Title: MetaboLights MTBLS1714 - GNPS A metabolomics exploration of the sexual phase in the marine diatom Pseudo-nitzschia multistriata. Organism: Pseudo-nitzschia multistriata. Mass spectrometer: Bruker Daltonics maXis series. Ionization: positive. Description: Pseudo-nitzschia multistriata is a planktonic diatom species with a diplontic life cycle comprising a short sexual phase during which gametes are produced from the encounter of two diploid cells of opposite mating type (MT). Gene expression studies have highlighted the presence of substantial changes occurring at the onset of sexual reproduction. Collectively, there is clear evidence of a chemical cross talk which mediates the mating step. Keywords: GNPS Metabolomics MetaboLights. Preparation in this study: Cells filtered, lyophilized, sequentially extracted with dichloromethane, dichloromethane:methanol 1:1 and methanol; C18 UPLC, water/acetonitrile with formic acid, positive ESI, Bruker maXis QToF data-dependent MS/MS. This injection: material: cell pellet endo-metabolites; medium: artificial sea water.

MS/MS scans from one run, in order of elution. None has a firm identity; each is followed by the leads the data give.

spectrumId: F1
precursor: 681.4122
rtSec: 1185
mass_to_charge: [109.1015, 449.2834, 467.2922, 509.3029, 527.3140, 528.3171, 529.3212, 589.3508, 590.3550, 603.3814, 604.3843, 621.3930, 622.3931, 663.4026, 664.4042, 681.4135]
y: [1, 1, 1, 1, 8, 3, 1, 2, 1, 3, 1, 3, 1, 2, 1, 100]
[M+Na]+ of C42H58O6, probably Fucoxanthin, CC(=O)OC1CC(C)(C)C(=C=CC(C)=CC=CC(C)=CC=CC=C(C)C=CC=C(C)C(=O)CC23OC2(C)CC(O)CC3(C)C)C(C)(O)C1. Likely class: Prenol lipids.
Assigned peaks: 109.1015 C8H13+ | 467.2922 C31H40NaO2+ | 509.3029 C33H42NaO3+ | 621.3930 C40H54NaO4+ loss of C2H4O2 | 663.4026 C42H56NaO5+ loss of H2O | 681.4135 C42H58NaO6+ (precursor)
Candidates for C42H58O6 [M+Na]+, with the chance of each: 0.81 Fucoxanthin, CC(=O)OC1CC(C)(C)C(=C=CC(C)=CC=CC(C)=CC=CC=C(C)C=CC=C(C)C(=O)CC23OC2(C)CC(O)CC3(C)C)C(C)(O)C1 | 0.03 CC(=O)OC1CC(C)(C)C2(C=CC(C)=CC=CC(C)=CC=CC=C(C)C=CC=C(C)C(=O)CC34OC3(C)CC(O)CC4(C)C)OC2(C)C1 | 0.16 not listed

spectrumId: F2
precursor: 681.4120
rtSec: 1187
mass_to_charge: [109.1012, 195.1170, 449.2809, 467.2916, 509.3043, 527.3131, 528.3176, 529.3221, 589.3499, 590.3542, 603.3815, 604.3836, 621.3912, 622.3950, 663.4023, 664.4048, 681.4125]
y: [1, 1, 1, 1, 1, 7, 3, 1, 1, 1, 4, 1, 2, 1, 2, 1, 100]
[M+Na]+ of C42H58O6, probably Fucoxanthin, CC(=O)OC1CC(C)(C)C(=C=CC(C)=CC=CC(C)=CC=CC=C(C)C=CC=C(C)C(=O)CC23OC2(C)CC(O)CC3(C)C)C(C)(O)C1.
Assigned peaks: 109.1012 C8H13+ | 195.1170 C15H15+ | 449.2809 C31H38NaO+ | 467.2916 C31H40NaO2+ | 527.3131 C33H44NaO4+ | 589.3499 C35H50NaO6+ loss of C7H8 | 621.3912 C40H54NaO4+ loss of C2H4O2 | 663.4023 C42H56NaO5+ loss of H2O | 681.4125 C42H58NaO6+ (precursor)
Candidates for C42H58O6 [M+Na]+, with the chance of each: 0.81 Fucoxanthin, CC(=O)OC1CC(C)(C)C(=C=CC(C)=CC=CC(C)=CC=CC=C(C)C=CC=C(C)C(=O)CC23OC2(C)CC(O)CC3(C)C)C(C)(O)C1 | 0.03 CC(=O)OC1CC(C)(C)C2(C=CC(C)=CC=CC(C)=CC=CC=C(C)C=CC=C(C)C(=O)CC34OC3(C)CC(O)CC4(C)C)OC2(C)C1 | 0.16 not listed

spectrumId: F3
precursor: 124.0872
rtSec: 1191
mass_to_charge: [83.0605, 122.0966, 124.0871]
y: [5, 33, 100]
Ion formula probably C6H10N3+.

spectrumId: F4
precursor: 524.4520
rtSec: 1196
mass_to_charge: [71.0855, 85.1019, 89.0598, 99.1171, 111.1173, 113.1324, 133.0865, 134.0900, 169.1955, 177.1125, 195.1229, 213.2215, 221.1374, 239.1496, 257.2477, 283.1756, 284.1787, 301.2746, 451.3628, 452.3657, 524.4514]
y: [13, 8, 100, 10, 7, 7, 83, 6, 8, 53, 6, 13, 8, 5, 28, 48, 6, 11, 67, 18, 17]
C28H62NO7+; most likely C28H58O7 as [M+NH4]+. No structure assigned. Likely class: Organooxygen compounds.
Assigned peaks: 71.0855 C5H11+ | 85.1019 C6H13+ | 99.1171 C7H15+ | 111.1173 C8H15+ | 113.1324 C8H17+ | 169.1955 C12H25+ | 195.1229 C8H19O5+ | 213.2215 C14H29O+ | 239.1496 C10H23O6+ | 257.2477 C16H33O2+ | 283.1756 C12H27O7+ | 451.3628 C24H51O7+ loss of C4H11N | 524.4514 C28H62NO7+ (precursor)
Candidates for C28H58O7 [M+NH4]+, with the chance of each: 0.12 CCCCCCCCCCCCOCCOCCOCCOCCOCCOCCOC(C)(C)C (in silico) | 0.88 not listed

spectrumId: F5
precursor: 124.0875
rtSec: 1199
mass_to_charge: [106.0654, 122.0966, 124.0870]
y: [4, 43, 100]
Ion formula probably C6H10N3+. A better scan would help confirm this.

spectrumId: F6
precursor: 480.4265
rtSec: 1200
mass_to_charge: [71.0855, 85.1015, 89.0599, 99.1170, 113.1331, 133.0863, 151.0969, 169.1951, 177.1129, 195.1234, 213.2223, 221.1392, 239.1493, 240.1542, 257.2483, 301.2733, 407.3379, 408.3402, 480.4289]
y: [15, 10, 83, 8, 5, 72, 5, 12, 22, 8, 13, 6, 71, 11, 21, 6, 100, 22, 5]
Tentatively CCCCCCCCCCCCOCCOCCOCCOCCOCCOCCCC or a related isomer (C26H54O6, [M+NH4]+).
Assigned peaks: 71.0855 C5H11+ | 85.1015 C6H13+ | 99.1170 C7H15+ | 113.1331 C8H17+ | 151.0969 C6H15O4+ | 169.1951 C12H25+ | 195.1234 C8H19O5+ | 213.2223 C14H29O+ | 239.1493 C10H23O6+ | 257.2483 C16H33O2+ | 407.3379 C22H47O6+ loss of C4H11N | 480.4289 C26H58NO6+ (precursor)

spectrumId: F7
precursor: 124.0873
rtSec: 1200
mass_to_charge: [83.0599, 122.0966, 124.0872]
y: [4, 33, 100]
Ion formula probably C6H10N3+.

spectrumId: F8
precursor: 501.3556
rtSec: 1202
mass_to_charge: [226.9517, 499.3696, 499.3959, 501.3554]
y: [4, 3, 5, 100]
Composition C26H54KO6+; not identified further. Another ion of the same compound would help confirm this.

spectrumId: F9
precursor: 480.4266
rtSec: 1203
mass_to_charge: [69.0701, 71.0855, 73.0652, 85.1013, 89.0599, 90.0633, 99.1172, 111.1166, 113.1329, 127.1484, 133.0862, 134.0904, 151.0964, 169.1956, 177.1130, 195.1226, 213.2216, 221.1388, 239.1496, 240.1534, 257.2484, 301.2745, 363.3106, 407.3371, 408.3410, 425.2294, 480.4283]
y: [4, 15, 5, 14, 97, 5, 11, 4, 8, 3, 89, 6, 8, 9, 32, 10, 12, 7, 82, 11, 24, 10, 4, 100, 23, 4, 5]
Tentatively CCCCCCCCCCCCOCCOCCOCCOCCOCCOCCCC or a related isomer (C26H54O6, [M+NH4]+).
Assigned peaks: 71.0855 C5H11+ | 73.0652 C4H9O+ | 85.1013 C6H13+ | 99.1172 C7H15+ | 111.1166 C8H15+ | 113.1329 C8H17+ | 151.0964 C6H15O4+ | 169.1956 C12H25+ | 195.1226 C8H19O5+ | 213.2216 C14H29O+ | 239.1496 C10H23O6+ | 257.2484 C16H33O2+ | 407.3371 C22H47O6+ loss of C4H11N | 480.4283 C26H58NO6+ (precursor)

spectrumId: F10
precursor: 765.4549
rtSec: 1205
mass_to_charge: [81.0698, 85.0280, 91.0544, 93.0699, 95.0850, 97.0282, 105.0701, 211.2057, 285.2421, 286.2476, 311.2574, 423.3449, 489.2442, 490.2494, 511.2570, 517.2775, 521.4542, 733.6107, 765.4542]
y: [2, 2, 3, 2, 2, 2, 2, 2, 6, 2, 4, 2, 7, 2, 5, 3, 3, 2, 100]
Fragments with one fitting formula: 105.0701 C8H9+, 95.0850 C7H11+, 93.0699 C7H9+, 91.0544 C7H7+, 85.0280 C4H5O2+, 81.0698 C6H9+.

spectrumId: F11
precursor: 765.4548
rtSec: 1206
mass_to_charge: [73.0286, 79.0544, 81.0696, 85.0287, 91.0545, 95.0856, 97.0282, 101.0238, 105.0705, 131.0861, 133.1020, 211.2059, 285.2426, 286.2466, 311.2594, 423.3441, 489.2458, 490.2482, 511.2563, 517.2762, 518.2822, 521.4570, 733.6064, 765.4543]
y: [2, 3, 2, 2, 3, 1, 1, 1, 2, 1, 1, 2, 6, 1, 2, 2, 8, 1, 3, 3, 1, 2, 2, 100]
Fragments with one fitting formula: 133.1020 C10H13+, 131.0861 C10H11+, 105.0705 C8H9+, 101.0238 C4H5O3+, 95.0856 C7H11+, 91.0545 C7H7+, 85.0287 C4H5O2+, 81.0696 C6H9+, 79.0544 C6H7+, 73.0286 C3H5O2+.

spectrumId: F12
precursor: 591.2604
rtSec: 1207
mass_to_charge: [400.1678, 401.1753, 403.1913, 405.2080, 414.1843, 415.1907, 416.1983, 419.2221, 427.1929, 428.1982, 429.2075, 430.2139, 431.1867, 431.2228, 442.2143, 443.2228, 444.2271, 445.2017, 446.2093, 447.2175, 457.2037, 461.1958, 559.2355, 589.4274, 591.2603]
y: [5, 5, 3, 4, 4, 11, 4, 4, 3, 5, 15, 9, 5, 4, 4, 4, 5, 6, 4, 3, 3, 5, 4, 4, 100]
C35H35N4O5+; most likely C35H34N4O5 as [M+H]+. No structure assigned. Likely class: Tetrapyrroles and derivatives.
Assigned peaks: 416.1983 C25H26N3O3+ | 428.1982 C26H26N3O3+ | 429.2075 C29H25N4+ | 430.2139 C26H28N3O3+ | 442.2143 C27H28N3O3+ | 444.2271 C27H30N3O3+ | 446.2093 C26H28N3O4+ | 559.2355 C34H31N4O4+ loss of CH4O | 591.2603 C35H35N4O5+ (precursor)
Candidates for C35H34N4O5 [M+H]+, with the chance of each: 0.40 C=CC1=C(C)c2cc3[nH]c(cc4nc(cc5[nH]c(cc1n2)c(C)c5C(=O)CC(=O)OC)C(CCC(=O)O)=C4C)c(C)c3C=C | 0.06 C=Cc1c(C)c2cc3nc(c4c5nc(cc6[nH]c(cc1[nH]2)c(C)c6CC)C(C)=C5C(=O)OC(=O)C4)C1(CC1CC(=O)O)C3C | 0.54 not listed

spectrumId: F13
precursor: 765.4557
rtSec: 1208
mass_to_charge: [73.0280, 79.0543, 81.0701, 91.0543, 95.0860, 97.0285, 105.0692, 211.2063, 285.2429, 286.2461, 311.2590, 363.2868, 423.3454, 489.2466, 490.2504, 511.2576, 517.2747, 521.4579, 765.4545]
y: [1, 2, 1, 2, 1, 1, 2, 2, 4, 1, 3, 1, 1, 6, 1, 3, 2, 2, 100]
Fragments with one fitting formula: 97.0285 C5H5O2+, 95.0860 C7H11+, 91.0543 C7H7+, 81.0701 C6H9+, 79.0543 C6H7+, 73.0280 C3H5O2+.

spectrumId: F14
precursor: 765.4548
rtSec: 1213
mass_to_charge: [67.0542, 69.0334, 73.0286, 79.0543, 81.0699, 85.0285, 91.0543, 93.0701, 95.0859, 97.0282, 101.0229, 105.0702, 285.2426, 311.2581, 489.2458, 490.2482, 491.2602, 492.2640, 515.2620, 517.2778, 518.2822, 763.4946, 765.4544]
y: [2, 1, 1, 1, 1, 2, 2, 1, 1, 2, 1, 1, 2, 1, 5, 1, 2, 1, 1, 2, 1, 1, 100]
Fragments with one fitting formula: 105.0702 C8H9+, 101.0229 C4H5O3+, 95.0859 C7H11+, 93.0701 C7H9+, 91.0543 C7H7+, 85.0285 C4H5O2+, 81.0699 C6H9+, 79.0543 C6H7+, 73.0286 C3H5O2+, 67.0542 C5H7+.

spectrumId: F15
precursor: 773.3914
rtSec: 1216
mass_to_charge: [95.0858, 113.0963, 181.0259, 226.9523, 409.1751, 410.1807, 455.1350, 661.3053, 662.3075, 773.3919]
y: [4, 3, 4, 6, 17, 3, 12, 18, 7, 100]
Fragments with one fitting formula: 113.0963 C7H13O+, 95.0858 C7H11+.

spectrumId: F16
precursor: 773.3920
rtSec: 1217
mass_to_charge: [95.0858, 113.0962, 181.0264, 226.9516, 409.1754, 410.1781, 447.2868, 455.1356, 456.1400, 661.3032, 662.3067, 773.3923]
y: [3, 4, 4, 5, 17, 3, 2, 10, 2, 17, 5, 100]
Fragments with one fitting formula: 113.0962 C7H13O+, 95.0858 C7H11+.

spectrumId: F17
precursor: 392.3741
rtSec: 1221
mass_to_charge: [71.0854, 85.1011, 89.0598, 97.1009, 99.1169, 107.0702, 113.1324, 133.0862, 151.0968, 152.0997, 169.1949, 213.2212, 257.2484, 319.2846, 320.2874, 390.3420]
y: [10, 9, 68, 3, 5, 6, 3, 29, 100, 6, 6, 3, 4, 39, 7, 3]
Tentatively 1-[2-[2-(2-hexoxyethoxy)ethoxy]ethoxy]decane, CCCCCCCCCCOCCOCCOCCOCCCCCC or a related isomer (C22H46O4, [M+NH4]+). Likely class: Organooxygen compounds.
Assigned peaks: 71.0854 C5H11+ | 85.1011 C6H13+ | 99.1169 C7H15+ | 107.0702 C4H11O3+ | 151.0968 C6H15O4+ | 169.1949 C12H25+ | 319.2846 C18H39O4+ loss of C4H11N

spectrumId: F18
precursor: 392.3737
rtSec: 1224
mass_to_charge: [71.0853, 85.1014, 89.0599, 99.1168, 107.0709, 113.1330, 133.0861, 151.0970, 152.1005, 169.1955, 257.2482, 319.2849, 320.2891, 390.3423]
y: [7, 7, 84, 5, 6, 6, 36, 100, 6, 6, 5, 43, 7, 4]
Tentatively 1-[2-[2-(2-hexoxyethoxy)ethoxy]ethoxy]decane, CCCCCCCCCCOCCOCCOCCOCCCCCC or a related isomer (C22H46O4, [M+NH4]+). Likely class: Organooxygen compounds.
Assigned peaks: 71.0853 C5H11+ | 85.1014 C6H13+ | 99.1168 C7H15+ | 107.0709 C4H11O3+ | 113.1330 C8H17+ | 151.0970 C6H15O4+ | 169.1955 C12H25+ | 319.2849 C18H39O4+ loss of C4H11N

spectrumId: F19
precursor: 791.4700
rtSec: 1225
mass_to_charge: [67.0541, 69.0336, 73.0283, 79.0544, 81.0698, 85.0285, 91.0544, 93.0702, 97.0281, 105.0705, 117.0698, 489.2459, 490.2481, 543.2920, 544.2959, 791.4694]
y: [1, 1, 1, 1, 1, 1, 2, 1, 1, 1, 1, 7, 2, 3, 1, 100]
Fragments with one fitting formula: 117.0698 C9H9+, 105.0705 C8H9+, 93.0702 C7H9+, 91.0544 C7H7+, 85.0285 C4H5O2+, 81.0698 C6H9+, 79.0544 C6H7+, 73.0283 C3H5O2+, 69.0336 C4H5O+, 67.0541 C5H7+.
